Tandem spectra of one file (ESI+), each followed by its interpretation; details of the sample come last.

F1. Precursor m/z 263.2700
intense (above 30% of base peak)	132.139 [C7H18NO+ (C7H17NO lost)]
faint (below 10%)	104.992
ID: Tentative composition C14H35N2O2+. Estimated probability 0.74. Elutes at 1512 s.

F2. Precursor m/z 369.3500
intense (above 30% of base peak)	369.353 [C27H45+ precursor]
faint (below 10%)	327.079 / 287.274 [C21H35+ (C6H10 lost)] / 259.243 [C19H31+ (C8H14 lost)] / 257.227 [C19H29+ (C8H16 lost)] / 243.211 [C18H27+ (C9H18 lost)] / 203.180 [C15H23+ (C12H22 lost)] / 175.148 [C13H19+ (C14H26 lost)] / 161.133 [C12H17+] / 149.133 [C11H17+] / 147.117 [C11H15+] / 135.117 [C10H15+] / 109.101 [C8H13+] / 95.085 [C7H11+]
ID: Tentatively Cholesterol, CC(C)CCCC(C)C1CCC2C3CC=C4CC(O)CCC4(C)C3CCC12C (C27H46O, [M+H-H2O]+). Likely class: Steroids and steroid derivatives. Estimated probability 0.60. Elutes at 1526 s.
Possible structures for C27H46O [M+H-H2O]+ (probability): Cholesterol, CC(C)CCCC(C)C1CCC2C3CC=C4CC(O)CCC4(C)C3CCC12C 0.60 | not listed 0.40

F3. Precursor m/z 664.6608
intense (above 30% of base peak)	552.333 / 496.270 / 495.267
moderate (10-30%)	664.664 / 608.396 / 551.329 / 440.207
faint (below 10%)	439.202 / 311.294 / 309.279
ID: Tentative composition C43H86NO3+. Some main peaks are unassigned, so the spectrum may be mixed. Elutes at 1535 s.

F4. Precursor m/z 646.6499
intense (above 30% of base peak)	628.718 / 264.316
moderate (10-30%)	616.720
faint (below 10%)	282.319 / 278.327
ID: Likely inorganic or metal-containing ion. Estimated probability 0.80. Elutes at 1541 s.

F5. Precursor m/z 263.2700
intense (above 30% of base peak)	132.138 [C7H18NO+ (C7H17NO lost)]
ID: Tentative composition C14H35N2O2+. Estimated probability 0.74. Elutes at 1541 s.

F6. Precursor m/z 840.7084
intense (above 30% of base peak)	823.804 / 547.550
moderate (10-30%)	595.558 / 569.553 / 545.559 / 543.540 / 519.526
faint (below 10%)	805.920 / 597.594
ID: Tentative composition C53H94NO6+. A better scan would help confirm this. Elutes at 1559 s.

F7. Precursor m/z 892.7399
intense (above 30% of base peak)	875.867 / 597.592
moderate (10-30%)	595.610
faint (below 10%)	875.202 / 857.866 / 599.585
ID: Tentative composition C57H98NO6+. A better scan would help confirm this. Some main peaks are unassigned, so the spectrum may be mixed. Elutes at 1563 s.

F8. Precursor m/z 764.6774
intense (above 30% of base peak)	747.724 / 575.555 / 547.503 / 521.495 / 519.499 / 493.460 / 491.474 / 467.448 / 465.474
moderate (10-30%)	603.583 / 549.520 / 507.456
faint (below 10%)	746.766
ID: Tentative composition C47H90NO6+. Elutes at 1564 s.

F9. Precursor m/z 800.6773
intense (above 30% of base peak)	577.545 / 527.446 [C35H59O3+]
moderate (10-30%)	501.420 [C32H55NO3+•]
faint (below 10%)	783.710
ID: Composition C50H90NO6+; not identified further. A better scan would help confirm this. Estimated probability 0.94. Elutes at 1567 s.

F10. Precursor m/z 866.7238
intense (above 30% of base peak)	849.739 / 547.511 [C36H67O3+]
moderate (10-30%)	595.499 [C39H65NO3+•] / 573.534 / 571.509 [C38H67O3+] / 545.500
faint (below 10%)	831.732 / 623.544 / 599.541 [C40H71O3+] / 597.535 / 593.499 / 569.484
ID: Tentative composition C55H96NO6+. Likely class: Glycerolipids. Estimated probability 0.76. Elutes at 1568 s.

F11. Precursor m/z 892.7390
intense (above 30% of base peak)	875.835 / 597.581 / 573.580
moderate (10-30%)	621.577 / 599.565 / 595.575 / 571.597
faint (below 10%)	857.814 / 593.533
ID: Tentative composition C57H98NO6+. A better scan would help confirm this. Elutes at 1573 s.

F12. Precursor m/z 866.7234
intense (above 30% of base peak)	849.764 / 547.495 [C32H67O6+] / 545.502
moderate (10-30%)	621.542 / 599.567 [C40H73NO2+•] / 595.531 [C37H71O5+] / 573.492 [C40H63NO+•] / 571.525 [C42H67+] / 569.519 [C38H67NO2+•] / 521.498 [C37H63N+•]
faint (below 10%)	831.773 / 593.559 / 519.482 / 285.236
ID: Tentative composition C55H96NO6+. Likely class: Glycerolipids. Estimated probability 0.83. Elutes at 1576 s.

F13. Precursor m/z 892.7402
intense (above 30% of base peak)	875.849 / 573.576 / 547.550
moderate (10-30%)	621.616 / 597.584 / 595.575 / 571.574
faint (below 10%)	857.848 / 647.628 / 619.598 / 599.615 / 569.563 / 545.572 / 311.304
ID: Tentative composition C57H98NO6+. Elutes at 1583 s.

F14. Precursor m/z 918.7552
intense (above 30% of base peak)	901.793 / 599.526 [C36H71O6+] / 597.530 [C43H67N+•] / 573.509 [C34H69O6+]
moderate (10-30%)	647.535 / 625.534 [C45H69O+] / 623.510 [C37H69NO6+•] / 621.522 [C42H69O3+]
faint (below 10%)	883.755 / 619.526 / 571.518 / 339.286 / 337.351 / 311.277
ID: Composition C59H100NO6+; not identified further. Likely class: Glycerolipids. Estimated probability 0.95. Elutes at 1588 s.

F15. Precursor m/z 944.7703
intense (above 30% of base peak)	927.751 / 647.525 [C40H71O6+] / 623.517 [C45H67O+] / 599.510
moderate (10-30%)	625.523 [C44H67NO+•] / 597.561 [C41H73O2+]
faint (below 10%)	909.787 / 649.536 / 621.533 / 601.500 [C42H65O2+] / 337.270 / 311.250
ID: Tentative composition C61H102NO6+. A better scan would help confirm this. Estimated probability 0.75. Elutes at 1591 s.

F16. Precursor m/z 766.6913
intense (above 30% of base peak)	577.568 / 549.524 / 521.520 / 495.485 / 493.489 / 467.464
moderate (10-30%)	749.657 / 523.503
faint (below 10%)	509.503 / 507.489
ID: Tentative composition C47H92NO6+. A better scan would help confirm this. Elutes at 1598 s.

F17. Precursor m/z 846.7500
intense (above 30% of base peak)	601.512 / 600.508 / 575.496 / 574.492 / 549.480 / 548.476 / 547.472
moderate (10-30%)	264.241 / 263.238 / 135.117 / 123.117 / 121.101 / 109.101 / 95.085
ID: Tentative composition C53H98NO6+. What was isolated is the M+2 isotope of that ion. Elutes at 1607 s.

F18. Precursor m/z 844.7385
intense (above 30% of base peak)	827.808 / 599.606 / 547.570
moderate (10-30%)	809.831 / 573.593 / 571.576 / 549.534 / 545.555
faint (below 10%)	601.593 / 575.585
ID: Tentative composition C53H98NO6+. Elutes at 1611 s.

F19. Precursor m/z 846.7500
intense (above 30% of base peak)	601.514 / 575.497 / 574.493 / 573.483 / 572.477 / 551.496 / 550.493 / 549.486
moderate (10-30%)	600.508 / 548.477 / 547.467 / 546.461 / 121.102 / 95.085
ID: Tentative composition C53H100NO6+. Elutes at 1616 s.

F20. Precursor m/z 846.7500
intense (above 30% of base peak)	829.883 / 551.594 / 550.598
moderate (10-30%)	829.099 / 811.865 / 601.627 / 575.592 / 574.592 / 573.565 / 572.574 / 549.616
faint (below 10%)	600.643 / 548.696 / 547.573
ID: Tentative composition C53H98NO6+. What was isolated is the M+2 isotope of that ion. Elutes at 1616 s.

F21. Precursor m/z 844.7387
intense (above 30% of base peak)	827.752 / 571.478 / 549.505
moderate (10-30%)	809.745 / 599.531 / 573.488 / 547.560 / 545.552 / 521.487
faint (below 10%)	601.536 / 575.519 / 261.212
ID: Composition C53H98NO6+; not identified further. A better scan would help confirm this. Elutes at 1620 s.

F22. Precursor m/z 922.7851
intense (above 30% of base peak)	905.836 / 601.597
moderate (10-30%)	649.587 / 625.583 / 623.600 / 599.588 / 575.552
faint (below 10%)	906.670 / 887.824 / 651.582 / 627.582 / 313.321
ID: Tentative composition C59H104NO6+. Elutes at 1628 s.

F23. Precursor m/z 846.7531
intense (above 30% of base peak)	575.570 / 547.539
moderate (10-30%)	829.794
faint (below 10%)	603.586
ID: Composition C53H100NO6+; not identified further. A better scan would help confirm this. Some main peaks are unassigned, so the spectrum may be mixed. Elutes at 1630 s.

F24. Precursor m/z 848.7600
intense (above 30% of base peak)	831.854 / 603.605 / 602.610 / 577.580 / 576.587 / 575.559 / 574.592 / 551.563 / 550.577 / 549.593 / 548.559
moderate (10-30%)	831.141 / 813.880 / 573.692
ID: Tentative composition C53H100NO6+. What was isolated is the M+2 isotope of that ion. Elutes at 1634 s.

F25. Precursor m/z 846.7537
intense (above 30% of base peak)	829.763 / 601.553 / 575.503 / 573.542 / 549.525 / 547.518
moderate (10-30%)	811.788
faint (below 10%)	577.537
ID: C53H100NO6+; most likely C53H96O6 as [M+NH4]+. No structure assigned. Elutes at 1638 s.

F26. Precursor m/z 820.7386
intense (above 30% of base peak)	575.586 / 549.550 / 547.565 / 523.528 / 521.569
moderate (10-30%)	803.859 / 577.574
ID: Composition C51H98NO6+; not identified further. A better scan would help confirm this. Elutes at 1638 s.

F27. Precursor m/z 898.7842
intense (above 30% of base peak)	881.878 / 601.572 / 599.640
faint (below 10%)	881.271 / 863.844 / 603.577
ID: Tentative composition C57H104NO6+. Elutes at 1640 s.

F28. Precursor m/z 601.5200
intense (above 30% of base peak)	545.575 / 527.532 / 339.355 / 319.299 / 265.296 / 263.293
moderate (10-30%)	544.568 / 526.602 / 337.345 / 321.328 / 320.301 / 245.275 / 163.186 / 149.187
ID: Tentative composition C39H69O4+. Elutes at 1641 s.

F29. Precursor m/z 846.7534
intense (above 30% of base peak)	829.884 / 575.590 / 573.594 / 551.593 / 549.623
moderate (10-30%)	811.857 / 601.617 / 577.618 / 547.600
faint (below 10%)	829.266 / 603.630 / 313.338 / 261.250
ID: Tentative composition C53H100NO6+. A better scan would help confirm this. Elutes at 1646 s.

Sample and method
Sample origin: Homo sapiens
MS platform: LTQ Velos ETD
Preparation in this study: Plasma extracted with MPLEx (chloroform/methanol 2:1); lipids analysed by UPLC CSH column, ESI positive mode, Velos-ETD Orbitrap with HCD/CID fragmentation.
Material: blood plasma
Method: LC-MS/MS lipidomics, positive mode
Data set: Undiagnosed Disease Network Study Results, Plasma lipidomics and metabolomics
